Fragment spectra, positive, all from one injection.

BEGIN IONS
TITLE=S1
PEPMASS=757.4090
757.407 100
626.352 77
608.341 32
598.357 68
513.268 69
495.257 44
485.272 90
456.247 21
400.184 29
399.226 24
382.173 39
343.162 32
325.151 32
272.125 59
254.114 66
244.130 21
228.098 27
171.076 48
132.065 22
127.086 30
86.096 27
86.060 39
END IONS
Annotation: By mass alone: 171.076 C7H11N2O3+, 132.065 C5H10NO3+, 86.096 C5H12N+, 86.060 C4H8NO+. Possible markers: 86.096 (leucine or isoleucine immonium). No formula scored well. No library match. Eluted at 193 s.

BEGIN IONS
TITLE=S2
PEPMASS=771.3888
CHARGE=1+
771.387 16 precursor
585.288 2
543.241 3
399.225 100
381.215 3
373.173 2
353.219 5
286.177 12
286.141 3
268.130 3
244.130 4
229.155 61 C11H21N2O3+
187.108 5 C8H15N2O3+
187.071 3
171.077 10 C7H11N2O3+
159.113 12 C7H15N2O2+
155.082 4
143.082 3
127.087 4
86.060 3
END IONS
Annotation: Ion formula probably C33H55N8O13+. Eluted at 198 s.

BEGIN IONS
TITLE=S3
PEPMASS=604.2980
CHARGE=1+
604.297 39 precursor
489.234 86 C24H33N4O7+
461.239 18 C23H33N4O6+
441.234 21 C20H33N4O7+
360.192 44 C19H26N3O4+
342.181 24 C19H24N3O3+
326.171 87 C15H24N3O5+
286.141 7 C12H20N3O5+
261.124 93 C14H17N2O3+
233.129 100 C13H17N2O2+
229.118 20 C10H17N2O4+
227.103 98 C10H15N2O4+
201.124 10 C9H17N2O3+
197.129 61 C10H17N2O2+
171.076 9 C7H11N2O3+
169.134 98 C9H17N2O+
155.081 7
136.076 70 C8H10NO+
127.087 9
116.071 46 C5H10NO2+
86.096 9 C5H12N+
86.060 13 C4H8NO+
END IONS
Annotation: [M+H]+ of C29H41N5O9; probably beta-casochemotide-1, CC(C)C(NC(=O)C1CCCN1C(=O)C(N)Cc1ccc(O)cc1)C(=O)NC(CCC(=O)O)C(=O)N1CCCC1C(=O)O or a near isomer. Eluted at 185 s.
Possible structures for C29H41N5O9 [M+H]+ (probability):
beta-casochemotide-1, CC(C)C(NC(=O)C1CCCN1C(=O)C(N)Cc1ccc(O)cc1)C(=O)NC(CCC(=O)O)C(=O)N1CCCC1C(=O)O (0.79)
not listed (0.21)

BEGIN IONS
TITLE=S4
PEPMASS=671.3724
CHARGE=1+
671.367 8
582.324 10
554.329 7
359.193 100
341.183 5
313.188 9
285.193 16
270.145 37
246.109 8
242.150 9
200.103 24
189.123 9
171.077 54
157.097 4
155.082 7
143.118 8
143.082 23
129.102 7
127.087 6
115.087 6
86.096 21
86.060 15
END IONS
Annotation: By mass alone: 171.077 C7H11N2O3+, 143.118 C7H15N2O+, 143.082 C6H11N2O2+, 129.102 C6H13N2O+, 115.087 C5H11N2O+, 86.096 C5H12N+, 86.060 C4H8NO+. Possible markers: 86.096 (leucine or isoleucine immonium). No formula scored well. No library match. Eluted at 199 s.

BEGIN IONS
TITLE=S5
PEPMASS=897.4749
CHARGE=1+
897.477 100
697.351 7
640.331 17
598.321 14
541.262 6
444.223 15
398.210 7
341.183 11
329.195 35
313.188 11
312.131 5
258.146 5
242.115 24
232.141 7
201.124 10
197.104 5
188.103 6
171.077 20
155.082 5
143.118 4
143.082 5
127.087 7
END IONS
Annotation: By mass alone: 171.077 C7H11N2O3+, 143.118 C7H15N2O+, 143.082 C6H11N2O2+. No formula scored well. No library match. Eluted at 197 s.

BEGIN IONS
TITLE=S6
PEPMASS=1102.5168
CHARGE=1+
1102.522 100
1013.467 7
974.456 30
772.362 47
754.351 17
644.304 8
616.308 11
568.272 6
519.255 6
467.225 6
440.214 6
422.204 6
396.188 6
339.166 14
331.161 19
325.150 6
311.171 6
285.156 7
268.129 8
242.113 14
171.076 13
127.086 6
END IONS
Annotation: By mass alone: 171.076 C7H11N2O3+. No formula scored well. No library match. Eluted at 187 s.

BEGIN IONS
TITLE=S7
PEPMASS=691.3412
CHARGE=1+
546.275 33 C21H38N8O9+•
518.280 17 C20H38N8O8+•
488.254 71
487.251 35 C20H35N6O8+
447.207 22 C16H29N7O8+•
446.204 11
419.212 17
418.209 9
342.185 28 C24H24NO+
341.182 31
314.191 29 C23H24N+
313.188 35
299.136 10
243.117 50
242.114 100 C10H16N3O4+
188.103 18 C7H14N3O3+
172.080 15
171.077 58 C7H11N2O3+
143.118 9 C7H15N2O+
143.082 13 C6H11N2O2+
120.081 10 C8H10N+
86.060 23 C4H8NO+
END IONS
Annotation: Ion formula probably C31H47N8O10+. Another ion of the same compound would help confirm this. Eluted at 188 s.

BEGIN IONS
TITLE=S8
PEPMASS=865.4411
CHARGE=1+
865.441 100 precursor
790.408 11 C36H56N9O11+
594.289 20
582.326 15
576.279 6
537.268 29
525.304 17
519.257 9
509.272 12
395.194 10
341.146 10
329.182 13
284.125 20
272.161 12
266.114 6
254.150 14 C12H20N3O3+
227.103 8 C10H15N2O4+
197.129 6 C10H17N2O2+
181.134 9 C10H17N2O+
169.134 18 C9H17N2O+
155.082 19
127.087 23
END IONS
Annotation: Ion formula probably C38H61N10O13+. Eluted at 193 s.

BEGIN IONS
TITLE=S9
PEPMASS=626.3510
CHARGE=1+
626.350 5 precursor
470.261 3
440.251 2
412.256 3
357.177 100 C15H25N4O6+
339.166 2
286.141 2
270.145 5 C12H20N3O4+
268.130 3
244.130 17 C10H18N3O4+
187.108 89 C8H15N2O3+
171.077 14 C7H11N2O3+
155.082 6
143.082 5 C6H11N2O2+
127.087 8
86.096 15 C5H12N+
86.060 9 C4H8NO+
END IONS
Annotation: Likely formula C28H47N7O9 ([M+H]+, ion C28H48N7O9+). A better scan would help confirm this. Eluted at 187 s.

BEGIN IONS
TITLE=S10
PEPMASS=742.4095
426.280 14
398.285 15
327.209 10 C9H27N8O5+
324.235 5 C11H30N7O4+
317.152 100
317.107 5
313.193 11 C8H25N8O5+
300.125 4
299.214 7 C8H27N8O4+
285.198 4
225.164 6 C17H21+
204.102 12 C12H14NO2+
197.169 9
187.075 5 C12H11O2+
171.080 10
157.100 4
147.079 20 C8H9N3+•
143.084 5
130.052 7
129.104 10
86.098 5
86.061 10
END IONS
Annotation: Ion formula probably C32H56N9O11+. A better scan would help confirm this. Eluted at 197 s.

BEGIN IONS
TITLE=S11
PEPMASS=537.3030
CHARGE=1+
537.303 29 precursor
440.251 9 C20H34N5O6+
422.241 29 C20H32N5O5+
394.246 20 C19H32N5O4+
383.230 27 C18H31N4O5+
365.219 42 C18H29N4O4+
337.224 75 C17H29N4O3+
325.188 7 C15H25N4O4+
286.177 5 C13H24N3O4+
268.166 19 C13H22N3O3+
252.135 24 C12H18N3O3+
250.155 6 C13H20N3O2+
240.171 15 C12H22N3O2+
211.145 21 C11H19N2O2+
195.149 5 C11H19N2O+
183.149 95 C10H19N2O+
173.092 40 C7H13N2O3+
155.082 100
127.087 35
116.071 13 C5H10NO2+
86.096 13 C5H12N+
86.060 5 C4H8NO+
END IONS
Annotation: Tentatively CCC(C)C(NC(=O)C1CCCN1C(=O)CNC(=O)C1CCCN1)C(=O)NCC(=O)N1CCCC1C(=O)O or a related isomer (C25H40N6O7, [M+H]+). Class: Polypeptides. Eluted at 184 s.
Possible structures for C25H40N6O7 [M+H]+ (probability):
CCC(C)C(NC(=O)C1CCCN1C(=O)CNC(=O)C1CCCN1)C(=O)NCC(=O)N1CCCC1C(=O)O (0.29)
CC(C)CC(NC(=O)C1CCCN1C(=O)CNC(=O)C1CCCN1)C(=O)NCC(=O)N1CCCC1C(=O)O (in silico) (0.07)
not listed (0.64)

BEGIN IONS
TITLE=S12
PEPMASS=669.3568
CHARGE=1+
669.355 37 precursor
554.293 30 C24H40N7O8+
536.282 22 C24H38N7O7+
497.271 44 C22H37N6O7+
479.261 35
442.230 62 C19H32N5O7+
426.235 59
405.214 15 C20H29N4O5+
369.213 75
367.198 14
339.203 19
311.172 33
272.161 35
254.150 54 C12H20N3O3+
226.155 21 C11H20N3O2+
197.128 38 C10H17N2O2+
173.092 61 C7H13N2O3+
171.076 14 C7H11N2O3+
169.134 100 C9H17N2O+
155.081 52
127.087 57
116.070 18 C5H10NO2+
END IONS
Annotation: Likely formula C29H48N8O10 ([M+H]+, ion C29H49N8O10+). A better scan would help confirm this. Eluted at 183 s.

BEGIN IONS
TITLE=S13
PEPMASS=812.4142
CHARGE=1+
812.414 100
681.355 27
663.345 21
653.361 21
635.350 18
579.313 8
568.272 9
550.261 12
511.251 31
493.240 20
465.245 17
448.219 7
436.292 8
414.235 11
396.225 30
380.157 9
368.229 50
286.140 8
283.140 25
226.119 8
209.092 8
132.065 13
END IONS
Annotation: By mass alone: 132.065 C5H10NO3+. No formula scored well. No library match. Eluted at 198 s.

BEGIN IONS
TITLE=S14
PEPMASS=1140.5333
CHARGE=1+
1140.533 100 precursor
952.452 14
934.443 5
885.411 4
828.389 4
660.299 6
640.309 4
603.278 38
596.339 4
538.262 4
520.251 5
472.219 10
463.229 4
444.225 4
415.198 10
387.203 9
318.144 6
268.129 5
189.086 9 C7H13N2O4+
171.076 6 C7H11N2O3+
155.081 5
127.086 7
END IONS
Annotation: Ion formula probably C46H82N11O18S2+. Another ion of the same compound would help confirm this. Eluted at 199 s.

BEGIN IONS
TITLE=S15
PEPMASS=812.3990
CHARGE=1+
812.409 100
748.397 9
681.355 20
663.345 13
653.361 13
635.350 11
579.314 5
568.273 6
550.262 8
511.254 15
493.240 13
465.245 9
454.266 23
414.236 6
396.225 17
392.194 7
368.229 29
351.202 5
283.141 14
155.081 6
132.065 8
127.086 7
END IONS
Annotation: By mass alone: 132.065 C5H10NO3+. No formula scored well. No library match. Eluted at 197 s.

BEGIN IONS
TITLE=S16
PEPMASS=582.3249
497.270 45
459.755 23
445.758 26
442.229 49 C19H32N5O7+
410.222 19
396.225 20 C18H30N5O5+
382.209 81 C17H28N5O5+
339.203 26
329.182 18 C14H25N4O5+
272.161 59
254.150 18 C12H20N3O3+
212.140 75 C10H18N3O2+
197.129 23 C10H17N2O2+
171.077 56 C7H11N2O3+
169.134 56 C9H17N2O+
155.082 42
143.118 100 C7H15N2O+
143.082 28 C6H11N2O2+
127.087 61
115.087 23 C5H11N2O+
86.096 84 C5H12N+
86.060 79 C4H8NO+
END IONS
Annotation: Likely formula C26H43N7O8 ([M+H]+, ion C26H44N7O8+). Class: Polypeptides. A better scan would help confirm this. Eluted at 195 s.

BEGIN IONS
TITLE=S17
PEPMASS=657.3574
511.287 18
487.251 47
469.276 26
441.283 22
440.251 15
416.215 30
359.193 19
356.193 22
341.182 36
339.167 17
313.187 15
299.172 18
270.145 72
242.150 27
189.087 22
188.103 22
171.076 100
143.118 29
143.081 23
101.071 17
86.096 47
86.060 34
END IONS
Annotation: By mass alone: 171.076 C7H11N2O3+, 143.118 C7H15N2O+, 143.081 C6H11N2O2+, 101.071 C4H9N2O+, 86.096 C5H12N+, 86.060 C4H8NO+. Possible markers: 86.096 (leucine or isoleucine immonium). No formula scored well. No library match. Eluted at 188 s.

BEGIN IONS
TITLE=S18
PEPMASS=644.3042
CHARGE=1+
644.303 17 precursor
490.229 5 C23H32N5O7+
472.219 100 C23H30N5O6+
454.208 7
444.224 40
387.204 5
375.167 14
347.172 9
325.151 19
320.161 6
318.145 9
290.151 9 C15H20N3O3+
268.130 12
257.129 8 C15H17N2O2+
229.134 26 C14H17N2O+
173.092 29 C7H13N2O3+
171.077 15 C7H11N2O3+
155.081 21
143.082 4 C6H11N2O2+
127.087 60
120.081 7 C8H10N+
86.060 16 C4H8NO+
END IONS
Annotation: Likely formula C30H41N7O9 ([M+H]+, ion C30H42N7O9+). Eluted at 197 s.

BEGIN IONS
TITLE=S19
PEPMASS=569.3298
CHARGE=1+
569.325 5 precursor
369.213 3
282.182 3
270.145 100 C12H20N3O4+
183.113 2
173.092 30 C7H13N2O3+
155.081 17
127.087 5
116.071 21 C5H10NO2+
86.096 4 C5H12N+
END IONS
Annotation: Ion formula probably C26H45N6O8+. Class: Polypeptides. Eluted at 184 s.

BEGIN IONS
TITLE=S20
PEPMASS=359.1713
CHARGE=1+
302.150 4 C16H20N3O3+
205.097 2
188.071 10 C11H10NO2+
159.092 6 C10H11N2+
155.081 15
146.060 3
127.087 65
70.065 100 C4H8N+
END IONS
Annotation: [M+H]+ of C18H22N4O4; probably NCC(=O)N1CCCC1C(=O)NC(Cc1c[nH]c2ccccc12)C(=O)O or a near isomer. Eluted at 198 s.
Possible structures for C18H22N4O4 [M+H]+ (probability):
NCC(=O)N1CCCC1C(=O)NC(Cc1c[nH]c2ccccc12)C(=O)O (0.74)
not listed (0.26)

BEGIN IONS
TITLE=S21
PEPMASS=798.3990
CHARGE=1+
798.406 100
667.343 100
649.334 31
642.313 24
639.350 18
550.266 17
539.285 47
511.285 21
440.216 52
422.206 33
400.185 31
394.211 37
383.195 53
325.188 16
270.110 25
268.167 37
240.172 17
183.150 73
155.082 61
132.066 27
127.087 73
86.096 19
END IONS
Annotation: By mass alone: 132.066 C5H10NO3+, 86.096 C5H12N+. Possible markers: 86.096 (leucine or isoleucine immonium). No formula scored well. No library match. Eluted at 186 s.

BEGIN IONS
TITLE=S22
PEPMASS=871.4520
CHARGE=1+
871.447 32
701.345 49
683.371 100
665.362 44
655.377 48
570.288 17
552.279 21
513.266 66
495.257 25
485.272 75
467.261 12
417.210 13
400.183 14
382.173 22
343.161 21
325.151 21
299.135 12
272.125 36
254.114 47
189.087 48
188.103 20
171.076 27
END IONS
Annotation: By mass alone: 171.076 C7H11N2O3+. No formula scored well. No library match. Eluted at 188 s.

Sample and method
Source: Burkholderia
Acquired on: Orbitrap ID-X
Run details: method: Orbitrap ID-X LC-MS/MS; extract: XAD resin; medium: 2S4G
Study: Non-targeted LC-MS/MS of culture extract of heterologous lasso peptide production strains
